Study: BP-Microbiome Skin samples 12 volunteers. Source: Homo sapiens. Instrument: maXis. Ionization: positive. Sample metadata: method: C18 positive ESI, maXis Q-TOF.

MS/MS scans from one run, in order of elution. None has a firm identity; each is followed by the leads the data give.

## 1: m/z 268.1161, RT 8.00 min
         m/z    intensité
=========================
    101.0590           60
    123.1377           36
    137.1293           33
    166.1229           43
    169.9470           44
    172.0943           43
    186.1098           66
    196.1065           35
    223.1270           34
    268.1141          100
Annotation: Ion C11H19NNaO5+, likely [M+Na]+ of C11H19NO5; structure open. This scan alone may not settle the call.
Assigned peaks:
  101.0590 = C5H9O2+ (loss of C6H10NNaO3)
  166.1229 = C10H16NO+ (loss of CH3NaO4)
  172.0943 = C6H15NNaO3+ (loss of C5H4O2)
  186.1098 = C7H17NNaO3+ (loss of C4H2O2)
  268.1141 = precursor
Candidates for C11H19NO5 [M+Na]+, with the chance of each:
  CCC(=O)OCCN(CCOC(C)=O)C(C)=O (in silico), p=9%
  2-[formyl(2-propanoyloxyethyl)amino]ethyl propanoate, CCC(=O)OCCN(C=O)CCOC(=O)CC, p=8%
  not listed, p=83%

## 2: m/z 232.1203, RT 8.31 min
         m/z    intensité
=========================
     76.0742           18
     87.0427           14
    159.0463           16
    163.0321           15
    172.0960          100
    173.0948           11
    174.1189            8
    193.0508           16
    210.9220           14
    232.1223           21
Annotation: Ion formula probably C10H18NO5+. This scan alone may not settle the call.
Assigned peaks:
  76.0742 = C3H10NO+ (loss of C7H8O4)
  87.0427 = C4H7O2+ (loss of C6H11NO3)
  172.0960 = C8H14NO3+ (loss of C2H4O2)
Candidates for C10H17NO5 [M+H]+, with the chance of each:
  2-[acetyl(2-acetyloxyethyl)amino]ethyl acetate, CC(=O)OCCN(CCOC(C)=O)C(C)=O, p=11%
  not listed, p=89%

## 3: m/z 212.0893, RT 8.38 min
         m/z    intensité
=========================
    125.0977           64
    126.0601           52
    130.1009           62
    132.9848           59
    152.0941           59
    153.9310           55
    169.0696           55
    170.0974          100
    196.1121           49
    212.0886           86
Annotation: Ion formula probably C8H15NNaO4+. Another ion of the same compound would help confirm this. Much of the strong signal is not assigned to this ion.

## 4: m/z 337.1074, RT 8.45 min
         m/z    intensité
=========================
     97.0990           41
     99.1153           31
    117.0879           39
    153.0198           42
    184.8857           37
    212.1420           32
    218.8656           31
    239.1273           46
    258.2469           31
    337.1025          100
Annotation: Small ions: 99.1153 C7H15+.

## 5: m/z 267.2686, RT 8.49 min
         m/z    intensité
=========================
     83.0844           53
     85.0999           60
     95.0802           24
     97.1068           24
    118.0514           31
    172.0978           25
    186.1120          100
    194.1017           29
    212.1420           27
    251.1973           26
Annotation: Ion formula probably C18H35O+. This scan alone may not settle the call. Much of the strong signal is not assigned to this ion.

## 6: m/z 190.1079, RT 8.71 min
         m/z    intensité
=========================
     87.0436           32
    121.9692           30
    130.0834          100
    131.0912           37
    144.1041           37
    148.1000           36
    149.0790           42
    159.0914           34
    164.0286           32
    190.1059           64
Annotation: Ion formula probably C8H16NO4+. This scan alone may not settle the call. Much of the strong signal is not assigned to this ion.

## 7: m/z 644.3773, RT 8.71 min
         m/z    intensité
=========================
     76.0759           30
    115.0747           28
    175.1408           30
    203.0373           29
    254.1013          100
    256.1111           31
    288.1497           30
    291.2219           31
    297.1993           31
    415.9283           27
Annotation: Formula candidates: C29H59NO12P+ (score 0.08, explains 77%). Small ions: 76.0759 C3H10NO+.

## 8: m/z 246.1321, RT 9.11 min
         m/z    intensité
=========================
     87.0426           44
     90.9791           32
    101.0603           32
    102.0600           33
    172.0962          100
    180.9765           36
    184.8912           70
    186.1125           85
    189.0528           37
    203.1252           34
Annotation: Losses from the precursor: HNCO to 203.1252. Small ions: 87.0426 C4H7O2+.

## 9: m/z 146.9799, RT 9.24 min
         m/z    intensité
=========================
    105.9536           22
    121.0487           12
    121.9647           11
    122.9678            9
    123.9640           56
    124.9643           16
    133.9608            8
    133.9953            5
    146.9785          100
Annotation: Reads as inorganic or metal-containing ion.

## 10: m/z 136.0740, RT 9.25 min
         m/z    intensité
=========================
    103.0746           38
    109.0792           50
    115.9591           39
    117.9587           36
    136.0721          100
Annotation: Ion formula probably C6H11NNaO+. Another ion of the same compound would help confirm this.

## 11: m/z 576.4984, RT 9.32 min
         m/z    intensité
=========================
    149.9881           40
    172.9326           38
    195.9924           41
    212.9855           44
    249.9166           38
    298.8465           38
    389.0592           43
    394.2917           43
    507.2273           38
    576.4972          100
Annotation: Ion formula probably C34H67NNaO4+. Another ion of the same compound would help confirm this. Much of the strong signal is not assigned to this ion.

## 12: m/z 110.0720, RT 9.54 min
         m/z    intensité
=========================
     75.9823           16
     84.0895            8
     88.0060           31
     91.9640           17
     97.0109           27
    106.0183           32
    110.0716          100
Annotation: Ion formula probably C5H8N3+. This scan alone may not settle the call.

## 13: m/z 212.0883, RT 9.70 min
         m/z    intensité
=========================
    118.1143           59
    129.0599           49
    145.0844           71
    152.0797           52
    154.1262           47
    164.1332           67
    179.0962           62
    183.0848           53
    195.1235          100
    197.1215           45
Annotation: Ion formula probably C8H15NNaO4+. Another ion of the same compound would help confirm this. Much of the strong signal is not assigned to this ion.

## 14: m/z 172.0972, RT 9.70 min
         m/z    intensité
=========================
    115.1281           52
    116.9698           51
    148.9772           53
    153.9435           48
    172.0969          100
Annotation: Ion formula probably C8H14NO3+. This scan alone may not settle the call.

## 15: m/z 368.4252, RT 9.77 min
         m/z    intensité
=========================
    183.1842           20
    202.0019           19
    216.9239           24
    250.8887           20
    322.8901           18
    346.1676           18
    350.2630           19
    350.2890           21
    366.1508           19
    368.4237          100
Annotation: Ion formula probably C25H54N+. Much of the strong signal is not assigned to this ion.

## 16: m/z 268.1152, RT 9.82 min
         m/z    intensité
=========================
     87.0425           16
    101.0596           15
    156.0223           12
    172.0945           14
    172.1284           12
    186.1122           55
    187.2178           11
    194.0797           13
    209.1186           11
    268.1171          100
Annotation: Ion formula C11H19NNaO5+; adduct and structure open. This scan alone may not settle the call.

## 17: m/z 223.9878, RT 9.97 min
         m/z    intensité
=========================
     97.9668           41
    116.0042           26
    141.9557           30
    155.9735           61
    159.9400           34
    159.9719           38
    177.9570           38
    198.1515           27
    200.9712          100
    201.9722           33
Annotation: Losses from the precursor: CH2O2 + H2O to 159.9719.
